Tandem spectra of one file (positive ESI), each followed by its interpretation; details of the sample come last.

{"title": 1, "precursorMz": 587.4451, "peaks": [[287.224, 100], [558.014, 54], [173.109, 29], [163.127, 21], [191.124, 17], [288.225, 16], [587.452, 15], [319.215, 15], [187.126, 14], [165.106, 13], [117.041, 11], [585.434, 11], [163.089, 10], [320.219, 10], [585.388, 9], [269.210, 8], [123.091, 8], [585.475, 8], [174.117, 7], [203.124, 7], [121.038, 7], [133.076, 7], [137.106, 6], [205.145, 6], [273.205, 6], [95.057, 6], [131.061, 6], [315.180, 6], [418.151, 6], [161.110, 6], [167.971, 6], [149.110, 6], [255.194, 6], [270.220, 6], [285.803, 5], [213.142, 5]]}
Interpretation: Small ions: 133.076 C8H9N2+, 131.061 C8H7N2+, 123.091 C7H11N2+. Eluted at 7.0 min.

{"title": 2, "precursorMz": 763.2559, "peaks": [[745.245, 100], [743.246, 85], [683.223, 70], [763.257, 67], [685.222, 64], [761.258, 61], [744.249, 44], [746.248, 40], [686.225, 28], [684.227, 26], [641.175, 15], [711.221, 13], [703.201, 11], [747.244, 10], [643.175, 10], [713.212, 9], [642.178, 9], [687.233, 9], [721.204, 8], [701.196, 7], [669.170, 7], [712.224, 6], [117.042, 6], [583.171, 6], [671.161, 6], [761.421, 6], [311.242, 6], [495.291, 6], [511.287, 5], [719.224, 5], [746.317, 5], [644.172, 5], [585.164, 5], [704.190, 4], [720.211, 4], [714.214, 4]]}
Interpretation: Mass differences fit H2O to 745.245, HF to 743.246. Eluted at 5.4 min.

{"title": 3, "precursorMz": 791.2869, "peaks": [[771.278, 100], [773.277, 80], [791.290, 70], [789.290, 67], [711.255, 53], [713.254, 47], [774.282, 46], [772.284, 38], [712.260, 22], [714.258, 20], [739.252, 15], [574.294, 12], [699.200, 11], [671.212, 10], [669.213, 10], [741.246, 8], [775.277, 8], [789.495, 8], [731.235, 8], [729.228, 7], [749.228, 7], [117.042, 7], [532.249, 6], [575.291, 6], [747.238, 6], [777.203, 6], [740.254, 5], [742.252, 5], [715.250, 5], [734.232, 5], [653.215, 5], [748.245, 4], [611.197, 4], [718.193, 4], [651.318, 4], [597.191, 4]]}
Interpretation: Mass differences fit H2O to 773.277, HF to 771.278. Eluted at 6.0 min.

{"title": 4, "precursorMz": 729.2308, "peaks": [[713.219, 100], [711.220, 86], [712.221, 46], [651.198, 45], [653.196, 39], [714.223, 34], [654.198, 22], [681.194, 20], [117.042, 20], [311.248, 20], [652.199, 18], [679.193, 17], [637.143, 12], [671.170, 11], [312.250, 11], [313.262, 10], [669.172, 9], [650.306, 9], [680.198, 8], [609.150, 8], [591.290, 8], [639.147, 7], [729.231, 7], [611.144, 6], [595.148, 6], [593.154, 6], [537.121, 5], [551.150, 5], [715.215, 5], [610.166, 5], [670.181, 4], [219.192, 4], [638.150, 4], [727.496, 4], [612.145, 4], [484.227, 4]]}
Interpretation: Mass differences fit H2O to 711.220, C2H5NO2 to 654.198. Eluted at 6.7 min.

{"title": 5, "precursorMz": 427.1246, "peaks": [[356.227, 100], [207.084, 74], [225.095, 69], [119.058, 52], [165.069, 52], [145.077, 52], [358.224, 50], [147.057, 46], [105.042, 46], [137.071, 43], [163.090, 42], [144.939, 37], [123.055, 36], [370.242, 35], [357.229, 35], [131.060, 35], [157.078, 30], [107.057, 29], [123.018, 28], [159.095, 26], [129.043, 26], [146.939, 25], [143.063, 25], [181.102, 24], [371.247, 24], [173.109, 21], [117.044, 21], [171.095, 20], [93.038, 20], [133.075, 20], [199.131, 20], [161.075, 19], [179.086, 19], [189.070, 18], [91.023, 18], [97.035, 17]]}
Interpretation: Small ions: 145.077 C9H9N2+, 137.071 C7H9N2O+, 131.060 C8H7N2+. Eluted at 2.9 min.

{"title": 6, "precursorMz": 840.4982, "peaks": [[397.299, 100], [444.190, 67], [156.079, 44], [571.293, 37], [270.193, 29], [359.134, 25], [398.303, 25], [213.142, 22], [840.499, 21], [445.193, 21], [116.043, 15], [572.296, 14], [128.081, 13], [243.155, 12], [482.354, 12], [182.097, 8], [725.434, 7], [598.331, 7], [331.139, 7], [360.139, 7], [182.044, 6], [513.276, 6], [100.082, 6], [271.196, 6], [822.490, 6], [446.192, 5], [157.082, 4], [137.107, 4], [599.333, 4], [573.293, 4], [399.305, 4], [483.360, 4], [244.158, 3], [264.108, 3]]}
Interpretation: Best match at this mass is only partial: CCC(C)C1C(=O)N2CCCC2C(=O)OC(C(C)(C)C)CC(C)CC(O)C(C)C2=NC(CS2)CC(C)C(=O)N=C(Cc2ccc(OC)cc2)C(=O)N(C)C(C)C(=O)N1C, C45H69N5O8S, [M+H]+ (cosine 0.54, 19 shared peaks). Eluted at 3.3 min.

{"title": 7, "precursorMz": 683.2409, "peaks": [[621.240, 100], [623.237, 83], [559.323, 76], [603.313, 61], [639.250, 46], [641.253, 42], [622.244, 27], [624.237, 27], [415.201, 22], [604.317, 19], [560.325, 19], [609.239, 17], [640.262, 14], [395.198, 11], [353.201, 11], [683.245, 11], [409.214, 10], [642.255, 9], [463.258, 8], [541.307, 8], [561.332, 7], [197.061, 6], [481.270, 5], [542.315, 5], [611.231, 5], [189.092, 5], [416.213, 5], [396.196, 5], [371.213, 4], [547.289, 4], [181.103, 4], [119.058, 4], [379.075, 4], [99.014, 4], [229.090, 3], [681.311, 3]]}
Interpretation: Mass differences fit CO2 to 639.250, C2H2O3 to 609.239. Eluted at 3.0 min.

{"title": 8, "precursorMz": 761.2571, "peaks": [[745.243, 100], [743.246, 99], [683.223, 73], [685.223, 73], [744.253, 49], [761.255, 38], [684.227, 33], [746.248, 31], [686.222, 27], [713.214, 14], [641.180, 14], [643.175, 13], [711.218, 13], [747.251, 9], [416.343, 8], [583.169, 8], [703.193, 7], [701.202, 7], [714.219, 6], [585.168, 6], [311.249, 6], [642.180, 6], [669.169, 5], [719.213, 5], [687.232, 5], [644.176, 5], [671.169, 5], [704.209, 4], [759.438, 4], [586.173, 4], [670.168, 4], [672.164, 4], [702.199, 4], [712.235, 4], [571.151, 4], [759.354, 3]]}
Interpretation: Mass differences fit H2O to 743.246, C2H5NO2 to 686.222. Eluted at 5.4 min.

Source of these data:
Species: Moorena bouillonii
Mass spectrometer: impact HD
Run details: latitude and longitude as deposited: 13.60 N, 144.84 E; shrimp association: shrimp; setting: Guam; extract: dichloromethane-methanol (2:1); material: cyanobacterial biomass
Data set: Moorena bouillonii extracts
MassIVE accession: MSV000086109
